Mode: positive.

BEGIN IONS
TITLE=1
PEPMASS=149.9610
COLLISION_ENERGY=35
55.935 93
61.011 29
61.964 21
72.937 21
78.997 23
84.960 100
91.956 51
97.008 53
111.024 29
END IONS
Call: Reads as inorganic or metal-containing ion. RT = 140 s

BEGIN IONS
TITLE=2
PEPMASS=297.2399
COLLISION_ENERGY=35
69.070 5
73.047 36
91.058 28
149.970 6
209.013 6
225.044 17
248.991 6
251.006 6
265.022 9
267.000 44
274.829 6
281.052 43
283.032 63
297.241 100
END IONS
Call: The ion is C16H34NaO3+. Another ion of the same compound would help confirm this. Some main peaks are unassigned, so the spectrum may be mixed. The spectrum may be mixed. RT = 140 s

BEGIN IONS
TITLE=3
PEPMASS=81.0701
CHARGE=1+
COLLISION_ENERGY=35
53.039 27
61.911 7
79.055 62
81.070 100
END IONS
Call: Ion formula probably C6H9+. RT = 141 s

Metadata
Organism: Vibrio cholerae
MS platform: Thermo Fusion Orbitrap
Method: rp pos
Material: bacterial cells
Genotype: wild type
Strain: N16961 background
Run details: sample source: Bacterial origin
Project: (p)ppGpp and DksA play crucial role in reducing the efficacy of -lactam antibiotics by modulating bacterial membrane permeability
